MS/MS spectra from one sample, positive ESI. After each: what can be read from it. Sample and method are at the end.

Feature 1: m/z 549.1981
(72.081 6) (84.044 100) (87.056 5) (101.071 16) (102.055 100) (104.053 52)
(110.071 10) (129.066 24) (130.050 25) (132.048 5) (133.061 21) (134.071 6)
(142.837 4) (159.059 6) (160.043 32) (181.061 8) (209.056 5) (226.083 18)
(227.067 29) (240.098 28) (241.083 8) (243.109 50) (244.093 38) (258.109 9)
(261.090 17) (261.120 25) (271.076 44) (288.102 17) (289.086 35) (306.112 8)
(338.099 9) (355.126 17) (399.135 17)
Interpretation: Small ions: 130.050 C5H8NO3+, 102.055 C4H8NO2+, 84.044 C4H6NO+. Often a marker: 84.044 (glutamate or glutamine fragment); isomers are possible. Observed at 115 s.

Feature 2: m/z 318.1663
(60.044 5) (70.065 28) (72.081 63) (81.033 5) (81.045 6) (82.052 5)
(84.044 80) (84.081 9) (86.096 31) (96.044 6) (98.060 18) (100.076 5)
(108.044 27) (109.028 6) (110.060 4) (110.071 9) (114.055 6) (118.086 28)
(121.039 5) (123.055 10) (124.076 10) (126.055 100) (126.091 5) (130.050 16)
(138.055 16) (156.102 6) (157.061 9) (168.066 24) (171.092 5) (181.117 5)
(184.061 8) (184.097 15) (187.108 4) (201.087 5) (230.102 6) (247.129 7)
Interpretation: Tentative composition C13H24N3O6+. Confidence 0.88. Observed at 115 s.
Ranked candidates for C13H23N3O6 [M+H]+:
0.10 Val-Ala-Glu, CC(NC(=O)C(N)C(C)C)C(=O)NC(CCC(=O)O)C(=O)O
0.07 Ala-Glu-Val, CC(N)C(=O)NC(CCC(=O)O)C(=O)NC(C(=O)O)C(C)C
0.07 Glu-Ala-Val, CC(NC(=O)C(N)CCC(=O)O)C(=O)NC(C(=O)O)C(C)C
0.76 something else

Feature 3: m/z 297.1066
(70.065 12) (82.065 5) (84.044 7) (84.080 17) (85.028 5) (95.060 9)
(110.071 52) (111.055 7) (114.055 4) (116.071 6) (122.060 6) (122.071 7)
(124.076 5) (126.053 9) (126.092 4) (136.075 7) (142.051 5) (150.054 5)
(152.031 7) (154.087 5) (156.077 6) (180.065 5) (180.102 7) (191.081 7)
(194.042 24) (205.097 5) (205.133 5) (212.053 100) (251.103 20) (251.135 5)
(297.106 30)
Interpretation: Ion C11H18N2NaO6+, likely [M+Na]+ of C11H18N2O6; structure open. A better scan would help confirm this. Confidence 0.81. Observed at 117 s.

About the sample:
Species: Amycolatopsis japonicum
Acquired on: Orbitrap ID-X
Preparation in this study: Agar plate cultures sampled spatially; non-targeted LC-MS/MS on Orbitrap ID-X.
Genotype: EDDS gene deletion mutant
Setting: agar plate
Dataset: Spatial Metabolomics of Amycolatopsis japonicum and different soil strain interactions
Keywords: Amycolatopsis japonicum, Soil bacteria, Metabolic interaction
